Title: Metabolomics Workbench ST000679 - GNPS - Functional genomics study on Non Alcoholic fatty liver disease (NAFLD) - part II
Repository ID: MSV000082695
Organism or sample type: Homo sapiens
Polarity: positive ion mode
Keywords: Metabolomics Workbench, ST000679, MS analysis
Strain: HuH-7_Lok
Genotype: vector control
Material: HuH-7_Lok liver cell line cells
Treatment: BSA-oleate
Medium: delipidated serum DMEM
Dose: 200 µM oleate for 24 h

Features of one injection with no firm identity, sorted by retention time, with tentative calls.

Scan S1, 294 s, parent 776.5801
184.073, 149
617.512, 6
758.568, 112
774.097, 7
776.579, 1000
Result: Likely the lipid PC 34:1;O (C42H82NO9P, [M+H]+). Another ion of the same compound would help confirm this. Confidence 0.71.
Peaks: m/z 184.073 C5H15NO4P+; m/z 617.512 C39H69O5+; m/z 758.568 C42H81NO8P+ (loss of H2O); m/z 776.579 C42H83NO9P+ precursor

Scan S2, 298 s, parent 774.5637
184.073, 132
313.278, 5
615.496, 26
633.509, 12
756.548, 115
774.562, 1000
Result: Likely the lipid PC 34:2;O (C42H80NO9P, [M+H]+). Confidence 0.73.
Peaks: m/z 184.073 C5H15NO4P+; m/z 615.496 C39H67O5+; m/z 633.509 C39H69O6+; m/z 774.562 C42H81NO9P+ precursor

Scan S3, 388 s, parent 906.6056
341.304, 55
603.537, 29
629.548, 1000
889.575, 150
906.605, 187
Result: A weak lead: PI 38:3, C47H85O13P, [M+NH4]+. Confidence 0.50.
Peaks: m/z 341.304 C21H41O3+; m/z 629.548 C41H73O4+; m/z 889.575 C47H86O13P+ (loss of NH3); m/z 906.605 C47H89NO13P+ precursor

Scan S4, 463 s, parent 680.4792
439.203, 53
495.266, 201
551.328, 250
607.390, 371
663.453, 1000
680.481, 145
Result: Likely Tris(2,4-di-tert-butylphenyl)phosphate, CC(C)(C)c1ccc(OP(=O)(Oc2ccc(C(C)(C)C)cc2C(C)(C)C)Oc2ccc(C(C)(C)C)cc2C(C)(C)C)c(C(C)(C)C)c1 (C42H63O4P, [M+NH4]+). Class: Organic phosphoric acids and derivatives. Confidence 0.73.
Possible structures for C42H63O4P [M+NH4]+ (probability): Tris(2,4-di-tert-butylphenyl)phosphate, CC(C)(C)c1ccc(OP(=O)(Oc2ccc(C(C)(C)C)cc2C(C)(C)C)Oc2ccc(C(C)(C)C)cc2C(C)(C)C)c(C(C)(C)C)c1 (73%); tris(3,5-ditert-butylphenyl) phosphate, CC(C)(C)c1cc(OP(=O)(Oc2cc(C(C)(C)C)cc(C(C)(C)C)c2)Oc2cc(C(C)(C)C)cc(C(C)(C)C)c2)cc(C(C)(C)C)c1 (4%); none of these (23%)
Peaks: m/z 439.203 C26H32O4P+; m/z 495.266 C30H40O4P+; m/z 551.328 C34H48O4P+; m/z 607.390 C38H56O4P+ (loss of C4H11N); m/z 663.453 C42H64O4P+ (loss of NH3); m/z 680.481 C42H67NO4P+ precursor

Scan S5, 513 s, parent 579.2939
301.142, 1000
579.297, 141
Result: Ion formula probably C32H44NaO8+. This scan alone may not settle the call. Confidence 0.77.

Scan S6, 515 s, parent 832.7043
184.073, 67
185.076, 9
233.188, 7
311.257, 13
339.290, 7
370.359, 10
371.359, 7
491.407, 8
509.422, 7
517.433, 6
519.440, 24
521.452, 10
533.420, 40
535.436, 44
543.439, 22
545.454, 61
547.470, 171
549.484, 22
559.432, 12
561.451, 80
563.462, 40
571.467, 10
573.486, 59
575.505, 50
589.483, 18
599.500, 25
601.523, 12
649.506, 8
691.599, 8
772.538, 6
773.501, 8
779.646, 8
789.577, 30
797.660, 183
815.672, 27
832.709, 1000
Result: No formula scored well. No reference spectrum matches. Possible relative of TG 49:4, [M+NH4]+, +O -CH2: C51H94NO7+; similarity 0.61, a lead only.

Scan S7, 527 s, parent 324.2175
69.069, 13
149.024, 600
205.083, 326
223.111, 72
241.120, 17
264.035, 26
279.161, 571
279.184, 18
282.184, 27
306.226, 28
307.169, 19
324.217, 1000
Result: Composition C18H30NO4+; not identified further. This scan alone may not settle the call. Confidence 0.96.
Peaks: m/z 149.024 C8H5O3+; m/z 279.161 C16H23O4+ (loss of C2H7N); m/z 324.217 C18H30NO4+ precursor

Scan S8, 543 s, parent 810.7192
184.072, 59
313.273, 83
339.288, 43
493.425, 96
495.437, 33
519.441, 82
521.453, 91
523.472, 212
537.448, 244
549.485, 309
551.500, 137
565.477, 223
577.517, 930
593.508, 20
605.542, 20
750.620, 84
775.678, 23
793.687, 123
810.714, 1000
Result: C49H96NO7+; most likely C49H92O7 as [M+NH4]+. No structure assigned. Confidence 0.73.
Peaks: m/z 313.273 C19H37O3+; m/z 339.288 C21H39O3+; m/z 493.425 C31H57O4+; m/z 521.453 C33H61O4+; m/z 523.472 C33H63O4+; m/z 549.485 C35H65O4+; m/z 551.500 C35H67O4+; m/z 577.517 C37H69O4+; m/z 793.687 C49H93O7+ (loss of NH3); m/z 810.714 C49H96NO7+ precursor

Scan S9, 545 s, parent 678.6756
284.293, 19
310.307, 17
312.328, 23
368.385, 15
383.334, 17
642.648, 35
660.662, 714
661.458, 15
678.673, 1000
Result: C44H88NO3+; most likely C44H87NO3 as [M+H]+. No structure assigned. This scan alone may not settle the call. Confidence 0.88.
Peaks: m/z 660.662 C44H86NO2+ (loss of H2O); m/z 678.673 C44H88NO3+ precursor

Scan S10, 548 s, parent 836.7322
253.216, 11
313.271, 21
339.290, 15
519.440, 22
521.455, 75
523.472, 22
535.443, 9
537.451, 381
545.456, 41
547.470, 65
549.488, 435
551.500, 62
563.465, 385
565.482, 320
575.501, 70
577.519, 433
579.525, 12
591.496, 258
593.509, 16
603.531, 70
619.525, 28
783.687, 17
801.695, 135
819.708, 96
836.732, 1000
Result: C51H98NO7+; most likely C51H94O7 as [M+NH4]+. No structure assigned. Class: Glycerolipids. Confidence 0.96.
Peaks: m/z 519.440 C33H59O4+; m/z 521.455 C33H61O4+; m/z 523.472 C33H63O4+; m/z 537.451 C33H61O5+; m/z 547.470 C35H63O4+; m/z 549.488 C35H65O4+; m/z 551.500 C35H67O4+; m/z 563.465 C35H63O5+; m/z 565.482 C35H65O5+; m/z 575.501 C37H67O4+; m/z 577.519 C37H69O4+; m/z 591.496 C37H67O5+; m/z 603.531 C39H71O4+; m/z 801.695 C51H93O6+ (loss of H2O + NH3); m/z 819.708 C51H95O7+ (loss of NH3); m/z 836.732 C51H98NO7+ precursor

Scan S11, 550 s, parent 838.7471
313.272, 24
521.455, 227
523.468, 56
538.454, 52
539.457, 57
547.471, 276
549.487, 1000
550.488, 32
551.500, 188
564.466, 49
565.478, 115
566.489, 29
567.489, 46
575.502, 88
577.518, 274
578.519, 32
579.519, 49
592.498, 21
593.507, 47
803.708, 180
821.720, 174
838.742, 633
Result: Neutral losses: NH3 to 821.720, H2O + NH3 to 803.708. No formula scored well. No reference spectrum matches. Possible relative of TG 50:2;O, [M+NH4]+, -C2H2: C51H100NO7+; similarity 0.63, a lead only.

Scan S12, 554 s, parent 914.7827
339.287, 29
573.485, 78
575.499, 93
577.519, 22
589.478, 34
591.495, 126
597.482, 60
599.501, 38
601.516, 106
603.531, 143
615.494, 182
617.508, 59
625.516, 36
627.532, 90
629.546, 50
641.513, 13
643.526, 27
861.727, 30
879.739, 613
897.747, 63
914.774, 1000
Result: No formula scored well. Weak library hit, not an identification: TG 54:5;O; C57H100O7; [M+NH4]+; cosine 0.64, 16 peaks.

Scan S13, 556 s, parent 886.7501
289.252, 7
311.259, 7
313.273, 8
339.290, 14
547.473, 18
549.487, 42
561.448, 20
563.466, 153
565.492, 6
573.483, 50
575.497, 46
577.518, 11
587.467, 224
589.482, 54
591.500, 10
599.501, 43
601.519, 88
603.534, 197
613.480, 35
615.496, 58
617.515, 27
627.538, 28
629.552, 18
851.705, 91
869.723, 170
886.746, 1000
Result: Ion formula probably C55H100NO7+.
Peaks: m/z 339.290 C21H39O3+; m/z 547.473 C35H63O4+; m/z 549.487 C35H65O4+; m/z 561.448 C35H61O5+; m/z 563.466 C35H63O5+; m/z 577.518 C37H69O4+; m/z 587.467 C37H63O5+; m/z 589.482 C37H65O5+; m/z 591.500 C37H67O5+; m/z 599.501 C39H67O4+; m/z 601.519 C39H69O4+; m/z 603.534 C39H71O4+; m/z 613.480 C39H65O5+; m/z 615.496 C39H67O5+; m/z 617.515 C39H69O5+; m/z 627.538 C41H71O4+; m/z 629.552 C41H73O4+; m/z 869.723 C55H97O7+ (loss of NH3); m/z 886.746 C55H100NO7+ precursor

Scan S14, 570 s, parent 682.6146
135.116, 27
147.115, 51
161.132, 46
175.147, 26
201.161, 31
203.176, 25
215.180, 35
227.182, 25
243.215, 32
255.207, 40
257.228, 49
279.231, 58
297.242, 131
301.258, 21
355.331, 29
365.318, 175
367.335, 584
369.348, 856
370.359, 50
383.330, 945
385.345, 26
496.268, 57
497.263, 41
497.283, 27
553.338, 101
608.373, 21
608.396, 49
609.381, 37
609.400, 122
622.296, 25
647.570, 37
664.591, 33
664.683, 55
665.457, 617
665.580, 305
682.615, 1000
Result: Likely the lipid CE 18:2;O (C45H76O3, [M+NH4]+).

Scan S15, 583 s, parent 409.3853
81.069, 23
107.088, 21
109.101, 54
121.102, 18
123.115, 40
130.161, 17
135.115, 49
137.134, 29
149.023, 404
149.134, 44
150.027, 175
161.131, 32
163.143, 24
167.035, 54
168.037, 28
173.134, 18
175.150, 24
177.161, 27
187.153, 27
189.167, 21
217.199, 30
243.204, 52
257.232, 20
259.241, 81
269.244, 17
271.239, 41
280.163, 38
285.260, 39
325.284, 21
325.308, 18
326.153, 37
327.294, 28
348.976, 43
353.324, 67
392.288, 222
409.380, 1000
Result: Neutral losses: C4H8 to 353.324. By mass alone: 109.101 C8H13+, 81.069 C6H9+. No formula scored well. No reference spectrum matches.

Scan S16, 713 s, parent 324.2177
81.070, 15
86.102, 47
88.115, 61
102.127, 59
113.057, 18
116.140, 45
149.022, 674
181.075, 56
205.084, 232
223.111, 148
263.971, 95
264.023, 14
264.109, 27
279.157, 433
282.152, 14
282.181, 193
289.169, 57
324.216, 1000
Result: Composition C18H30NO4+; not identified further. This scan alone may not settle the call.
